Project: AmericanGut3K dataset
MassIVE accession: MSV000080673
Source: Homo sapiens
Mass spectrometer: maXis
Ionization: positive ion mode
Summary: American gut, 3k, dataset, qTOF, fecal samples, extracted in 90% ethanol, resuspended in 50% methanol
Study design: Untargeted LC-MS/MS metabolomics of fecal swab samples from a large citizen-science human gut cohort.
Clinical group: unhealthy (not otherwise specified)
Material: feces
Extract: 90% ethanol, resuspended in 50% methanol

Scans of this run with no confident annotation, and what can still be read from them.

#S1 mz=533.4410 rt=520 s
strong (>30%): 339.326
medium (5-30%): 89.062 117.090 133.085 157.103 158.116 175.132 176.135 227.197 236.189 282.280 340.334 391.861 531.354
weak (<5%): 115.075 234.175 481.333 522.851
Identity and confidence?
Composition C30H61O7+; not identified further. A better scan would help confirm this.

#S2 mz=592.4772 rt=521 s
strong (>30%): 117.091 [C6H13O2+] 199.168 [C12H23O2+] 227.200 [C14H27O2+]
medium (5-30%): 86.058 87.045 115.111 [C7H15O+] 117.052 171.136 173.151 175.129 200.171 228.202 233.173 [C12H25O4+] 309.323 310.313 311.298 397.250 592.475 [C32H66NO8+ (precursor)]
What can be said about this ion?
Ion formula probably C32H66NO8+. A better scan would help confirm this. (p = 0.81)

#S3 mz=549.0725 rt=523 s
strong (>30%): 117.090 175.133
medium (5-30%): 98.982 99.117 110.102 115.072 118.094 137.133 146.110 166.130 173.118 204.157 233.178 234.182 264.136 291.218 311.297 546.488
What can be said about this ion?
Low-mass fragments fit 117.090 C6H13O2+.

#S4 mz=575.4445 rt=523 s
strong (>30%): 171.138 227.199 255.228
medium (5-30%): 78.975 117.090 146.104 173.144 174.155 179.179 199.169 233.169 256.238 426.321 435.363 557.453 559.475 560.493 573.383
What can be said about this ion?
Low-mass fragments fit 171.138 C10H19O2+.

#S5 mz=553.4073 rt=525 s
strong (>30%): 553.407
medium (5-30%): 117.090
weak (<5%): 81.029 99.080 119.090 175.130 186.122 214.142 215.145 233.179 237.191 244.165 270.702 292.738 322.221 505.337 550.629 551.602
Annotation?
Ion formula probably C30H58NaO7+. This ion alone may not settle the call.

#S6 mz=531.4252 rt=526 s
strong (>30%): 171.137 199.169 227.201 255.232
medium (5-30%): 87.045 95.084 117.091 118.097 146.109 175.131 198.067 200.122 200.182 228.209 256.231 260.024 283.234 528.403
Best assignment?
Composition C30H59O7+; not identified further. A better scan would help confirm this.

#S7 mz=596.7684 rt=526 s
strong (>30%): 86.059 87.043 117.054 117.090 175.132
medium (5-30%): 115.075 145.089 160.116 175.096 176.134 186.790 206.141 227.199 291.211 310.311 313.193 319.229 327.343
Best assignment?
Low-mass fragments fit 117.054 C5H9O3+, 115.075 C6H11O2+, 87.043 C4H7O2+, 86.059 C4H8NO+.

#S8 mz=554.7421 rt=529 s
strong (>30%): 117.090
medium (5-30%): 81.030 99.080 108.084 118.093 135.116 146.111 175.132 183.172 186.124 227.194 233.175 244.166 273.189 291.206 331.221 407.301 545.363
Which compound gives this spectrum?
Low-mass fragments fit 135.116 C10H15+, 99.080 C6H11O+.

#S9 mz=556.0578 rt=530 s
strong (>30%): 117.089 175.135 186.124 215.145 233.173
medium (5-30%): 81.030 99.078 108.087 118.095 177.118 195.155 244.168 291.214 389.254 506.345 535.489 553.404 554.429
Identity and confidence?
Not annotated.

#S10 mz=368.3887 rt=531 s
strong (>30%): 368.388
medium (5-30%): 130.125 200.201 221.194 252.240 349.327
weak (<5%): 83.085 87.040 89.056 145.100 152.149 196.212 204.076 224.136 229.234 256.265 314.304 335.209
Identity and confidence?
Composition C24H50NO+; not identified further. A better scan would help confirm this.

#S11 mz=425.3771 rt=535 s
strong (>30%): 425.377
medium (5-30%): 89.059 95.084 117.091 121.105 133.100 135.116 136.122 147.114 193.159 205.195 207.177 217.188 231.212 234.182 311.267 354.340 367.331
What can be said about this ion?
Ion formula probably C30H49O+.

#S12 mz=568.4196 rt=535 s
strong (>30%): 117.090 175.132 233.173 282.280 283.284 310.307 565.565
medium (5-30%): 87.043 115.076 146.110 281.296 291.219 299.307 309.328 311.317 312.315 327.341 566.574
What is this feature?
Ion formula probably C32H58NO7+. A better scan would help confirm this.

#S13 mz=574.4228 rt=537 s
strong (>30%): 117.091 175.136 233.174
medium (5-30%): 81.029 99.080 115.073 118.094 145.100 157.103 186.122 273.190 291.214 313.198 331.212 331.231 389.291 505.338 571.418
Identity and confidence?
Low-mass fragments fit 145.100 C11H13+.

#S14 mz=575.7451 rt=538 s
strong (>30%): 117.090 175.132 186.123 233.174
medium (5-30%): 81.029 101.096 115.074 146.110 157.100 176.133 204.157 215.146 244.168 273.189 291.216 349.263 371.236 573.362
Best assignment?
Low-mass fragments fit 157.100 C12H13+, 101.096 C6H13O+.

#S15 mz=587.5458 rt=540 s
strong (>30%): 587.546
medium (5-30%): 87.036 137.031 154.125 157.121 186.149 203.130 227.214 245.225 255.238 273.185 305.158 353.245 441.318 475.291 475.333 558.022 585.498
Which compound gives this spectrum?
Composition C36H72N2NaO2+; not identified further. This ion alone may not settle the call.

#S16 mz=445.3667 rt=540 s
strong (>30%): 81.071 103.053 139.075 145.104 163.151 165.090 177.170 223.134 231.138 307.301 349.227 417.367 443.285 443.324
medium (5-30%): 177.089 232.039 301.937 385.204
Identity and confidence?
Ion formula probably C29H49O3+. A better scan would help confirm this.

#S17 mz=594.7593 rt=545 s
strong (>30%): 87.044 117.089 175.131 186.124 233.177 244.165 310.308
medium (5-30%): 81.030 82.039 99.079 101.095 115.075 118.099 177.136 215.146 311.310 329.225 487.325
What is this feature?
Low-mass fragments fit 115.075 C6H11O2+, 87.044 C4H7O2+, 82.039 C3H4N3+.

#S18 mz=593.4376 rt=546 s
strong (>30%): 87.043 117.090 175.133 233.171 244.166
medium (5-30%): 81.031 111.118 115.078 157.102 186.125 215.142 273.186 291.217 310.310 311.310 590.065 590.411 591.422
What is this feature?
Low-mass fragments fit 87.043 C4H7O2+.

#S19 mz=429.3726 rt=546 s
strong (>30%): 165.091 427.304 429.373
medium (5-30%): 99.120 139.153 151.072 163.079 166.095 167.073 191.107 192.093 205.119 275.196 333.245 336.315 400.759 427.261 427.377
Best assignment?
Ion formula probably C29H49O2+.

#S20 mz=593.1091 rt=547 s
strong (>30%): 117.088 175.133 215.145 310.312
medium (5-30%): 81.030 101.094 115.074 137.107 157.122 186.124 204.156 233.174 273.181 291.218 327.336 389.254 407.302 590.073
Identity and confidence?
Low-mass fragments fit 157.122 C9H17O2+, 137.107 C8H13N2+.

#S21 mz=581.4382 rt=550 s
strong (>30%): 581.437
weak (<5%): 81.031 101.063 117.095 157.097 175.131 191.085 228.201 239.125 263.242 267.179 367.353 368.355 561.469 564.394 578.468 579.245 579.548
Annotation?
Ion formula probably C32H62NaO7+. A better scan would help confirm this.

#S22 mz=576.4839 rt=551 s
strong (>30%): 227.200 [C14H27O2+]
medium (5-30%): 204.154 228.202 255.231 [C16H31O2+] 573.364 576.489
weak (<5%): 115.072 227.162 [C13H23O3+] 574.365
Annotation?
Ion formula probably C32H66NO7+. This ion alone may not settle the call. (p = 0.86)

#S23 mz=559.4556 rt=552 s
strong (>30%): 227.200 [C14H27O2+]
medium (5-30%): 228.203 255.230 [C16H31O2+] 557.467
Which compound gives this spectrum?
Composition C32H63O7+; not identified further. A better scan would help confirm this. (p = 0.91).
Ranked candidates for C32H62O7 [M+H]+: CCCCCCCCCCCC(=O)OCCOCCOCCOCCOC(=O)CCCCCCCCCCC 0.16; not listed 0.84

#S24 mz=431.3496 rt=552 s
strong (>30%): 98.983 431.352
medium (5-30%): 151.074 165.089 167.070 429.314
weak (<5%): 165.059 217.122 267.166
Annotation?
Ion formula probably C28H47O3+. A better scan would help confirm this. Some main peaks are unassigned, so the spectrum may be mixed.

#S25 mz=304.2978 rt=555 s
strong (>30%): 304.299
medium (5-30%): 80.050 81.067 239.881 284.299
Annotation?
Composition C21H38N+; not identified further. A better scan would help confirm this.
